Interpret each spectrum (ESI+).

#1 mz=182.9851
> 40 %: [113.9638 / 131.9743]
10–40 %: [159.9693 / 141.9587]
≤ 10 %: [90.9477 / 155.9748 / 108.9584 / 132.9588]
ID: Reads as inorganic or metal-containing ion. Estimated probability 0.80. RT 0.5 min.

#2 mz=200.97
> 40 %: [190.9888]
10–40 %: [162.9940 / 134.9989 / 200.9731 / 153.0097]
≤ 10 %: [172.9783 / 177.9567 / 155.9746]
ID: Reads as inorganic or metal-containing ion. This scan alone may not settle the call. Estimated probability 0.78. RT 0.5 min.

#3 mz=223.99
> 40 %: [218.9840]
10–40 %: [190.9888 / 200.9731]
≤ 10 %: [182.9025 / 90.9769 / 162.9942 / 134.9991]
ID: Reads as inorganic or metal-containing ion. Estimated probability 0.80. RT 0.6 min.

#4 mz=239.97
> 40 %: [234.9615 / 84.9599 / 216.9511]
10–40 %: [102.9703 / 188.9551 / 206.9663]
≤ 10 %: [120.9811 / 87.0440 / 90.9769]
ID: Reads as inorganic or metal-containing ion. Estimated probability 0.80. RT 0.6 min.

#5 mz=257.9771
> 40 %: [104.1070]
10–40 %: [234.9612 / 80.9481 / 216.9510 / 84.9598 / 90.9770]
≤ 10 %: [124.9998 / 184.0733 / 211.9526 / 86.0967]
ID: Reads as inorganic or metal-containing ion. This scan alone may not settle the call. Estimated probability 0.78. RT 0.6 min.

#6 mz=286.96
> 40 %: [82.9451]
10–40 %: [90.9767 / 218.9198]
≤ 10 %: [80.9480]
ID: Reads as inorganic or metal-containing ion. Estimated probability 0.80. RT 0.6 min.

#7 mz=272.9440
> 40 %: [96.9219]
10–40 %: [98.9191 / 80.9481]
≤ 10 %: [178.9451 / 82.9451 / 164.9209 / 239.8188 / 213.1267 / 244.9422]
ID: Reads as inorganic or metal-containing ion. Estimated probability 0.80. RT 0.6 min.

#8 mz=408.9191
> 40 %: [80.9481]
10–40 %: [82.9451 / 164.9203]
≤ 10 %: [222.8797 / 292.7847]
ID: Reads as inorganic or metal-containing ion. Estimated probability 0.80. RT 0.6 min.

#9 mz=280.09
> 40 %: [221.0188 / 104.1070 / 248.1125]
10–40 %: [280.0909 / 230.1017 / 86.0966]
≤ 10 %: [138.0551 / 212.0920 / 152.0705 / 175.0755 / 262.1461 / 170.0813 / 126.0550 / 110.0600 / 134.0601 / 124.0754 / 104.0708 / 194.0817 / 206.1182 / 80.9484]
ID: Low-mass fragments fit 138.0551 C7H8NO2+, 126.0550 C6H8NO2+, 86.0966 C5H12N+. No formula scored well. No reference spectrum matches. RT 0.6 min.

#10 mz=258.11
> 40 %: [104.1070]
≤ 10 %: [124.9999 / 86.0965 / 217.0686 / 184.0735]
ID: Low-mass fragments fit 104.1070 C5H14NO+, 86.0965 C5H12N+. No formula scored well. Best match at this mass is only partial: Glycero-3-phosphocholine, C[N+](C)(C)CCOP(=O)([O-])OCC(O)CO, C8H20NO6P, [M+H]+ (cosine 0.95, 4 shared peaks). RT 0.6 min.

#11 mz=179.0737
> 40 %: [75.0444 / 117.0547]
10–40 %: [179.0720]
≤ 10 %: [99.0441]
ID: Low-mass fragments fit 117.0547 C5H9O3+, 75.0444 C3H7O2+. No formula scored well. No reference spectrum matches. RT 0.6 min.

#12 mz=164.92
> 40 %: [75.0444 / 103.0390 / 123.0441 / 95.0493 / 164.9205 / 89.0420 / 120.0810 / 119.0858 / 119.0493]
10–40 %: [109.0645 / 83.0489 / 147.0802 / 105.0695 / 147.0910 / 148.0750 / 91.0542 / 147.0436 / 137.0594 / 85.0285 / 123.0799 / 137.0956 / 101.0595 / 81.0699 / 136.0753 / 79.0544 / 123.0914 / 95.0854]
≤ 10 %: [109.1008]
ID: No formula scored well. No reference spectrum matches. RT 0.6 min.

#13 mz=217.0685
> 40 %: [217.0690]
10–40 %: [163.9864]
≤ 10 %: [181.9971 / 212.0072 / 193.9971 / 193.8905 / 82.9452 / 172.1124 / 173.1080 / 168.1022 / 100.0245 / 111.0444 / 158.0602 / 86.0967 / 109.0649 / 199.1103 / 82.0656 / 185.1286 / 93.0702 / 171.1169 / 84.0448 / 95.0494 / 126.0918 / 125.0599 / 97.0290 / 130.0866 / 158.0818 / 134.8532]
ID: Low-mass fragments fit 93.0702 C7H9+, 84.0448 C4H6NO+, 82.0656 C5H8N+. No formula scored well. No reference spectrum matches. RT 0.7 min.

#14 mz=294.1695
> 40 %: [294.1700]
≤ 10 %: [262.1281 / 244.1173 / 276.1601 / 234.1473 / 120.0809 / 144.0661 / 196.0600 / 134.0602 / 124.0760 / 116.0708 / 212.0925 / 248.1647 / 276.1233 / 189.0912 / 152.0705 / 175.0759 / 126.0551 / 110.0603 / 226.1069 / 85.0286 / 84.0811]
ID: Low-mass fragments fit 144.0661 C6H10NO3+, 126.0551 C6H8NO2+, 124.0760 C7H10NO+, 120.0809 C8H10N+, 116.0708 C5H10NO2+, 110.0603 C6H8NO+, 85.0286 C4H5O2+, 84.0811 C5H10N+. No formula scored well. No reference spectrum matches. RT 0.7 min.

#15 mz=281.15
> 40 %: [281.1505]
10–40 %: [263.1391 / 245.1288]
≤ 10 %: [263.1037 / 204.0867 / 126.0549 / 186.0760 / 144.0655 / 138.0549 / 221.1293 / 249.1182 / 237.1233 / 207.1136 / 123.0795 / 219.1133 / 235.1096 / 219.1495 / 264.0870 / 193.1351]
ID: Low-mass fragments fit 144.0655 C6H10NO3+. No formula scored well. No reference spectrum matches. RT 0.7 min.

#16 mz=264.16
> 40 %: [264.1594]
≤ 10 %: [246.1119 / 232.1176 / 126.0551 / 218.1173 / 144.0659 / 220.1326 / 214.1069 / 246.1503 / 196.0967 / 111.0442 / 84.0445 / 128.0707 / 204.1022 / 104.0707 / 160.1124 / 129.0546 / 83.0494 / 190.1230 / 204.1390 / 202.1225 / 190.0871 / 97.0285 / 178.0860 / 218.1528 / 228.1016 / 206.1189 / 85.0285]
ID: Low-mass fragments fit 160.1124 C11H14N+, 144.0659 C6H10NO3+, 128.0707 C6H10NO2+, 126.0551 C6H8NO2+, 111.0442 C6H7O2+, 104.0707 C4H10NO2+, 97.0285 C5H5O2+, 85.0285 C4H5O2+, 84.0445 C4H6NO+, 83.0494 C5H7O+. No formula scored well. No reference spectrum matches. RT 0.7 min.

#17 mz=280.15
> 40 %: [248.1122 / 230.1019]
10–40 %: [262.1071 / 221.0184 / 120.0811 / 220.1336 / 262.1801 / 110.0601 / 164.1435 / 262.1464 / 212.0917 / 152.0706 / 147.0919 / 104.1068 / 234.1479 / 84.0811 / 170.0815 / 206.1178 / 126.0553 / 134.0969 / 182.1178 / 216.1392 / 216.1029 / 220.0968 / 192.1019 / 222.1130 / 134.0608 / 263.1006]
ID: Low-mass fragments fit 147.0919 C9H11N2+, 134.0969 C9H12N+, 120.0811 C8H10N+, 110.0601 C6H8NO+, 104.1068 C5H14NO+, 84.0811 C5H10N+. No formula scored well. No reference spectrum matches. RT 0.7 min.

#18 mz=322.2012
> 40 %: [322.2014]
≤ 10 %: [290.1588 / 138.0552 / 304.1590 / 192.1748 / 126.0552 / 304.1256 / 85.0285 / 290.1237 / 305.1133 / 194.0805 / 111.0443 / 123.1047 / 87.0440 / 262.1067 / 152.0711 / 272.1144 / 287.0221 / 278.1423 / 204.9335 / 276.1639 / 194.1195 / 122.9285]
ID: Low-mass fragments fit 152.0711 C8H10NO2+, 138.0552 C7H8NO2+, 126.0552 C6H8NO2+, 111.0443 C6H7O2+, 87.0440 C4H7O2+, 85.0285 C4H5O2+. No formula scored well. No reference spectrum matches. RT 0.7 min.

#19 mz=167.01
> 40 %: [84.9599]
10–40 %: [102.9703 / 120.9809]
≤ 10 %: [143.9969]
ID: Probably not a sample metabolite as such: calcium adduct ion, CaC3H8N2O2Na+. Estimated probability 0.86. RT 0.7 min.

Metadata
Source given for the study: environmental samples
MS platform: Q Exactive
Study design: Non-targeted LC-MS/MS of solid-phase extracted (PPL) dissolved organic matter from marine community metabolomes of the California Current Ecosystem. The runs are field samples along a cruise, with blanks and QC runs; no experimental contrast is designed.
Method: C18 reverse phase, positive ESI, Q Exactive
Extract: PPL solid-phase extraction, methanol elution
Material: seawater dissolved organic matter
Title: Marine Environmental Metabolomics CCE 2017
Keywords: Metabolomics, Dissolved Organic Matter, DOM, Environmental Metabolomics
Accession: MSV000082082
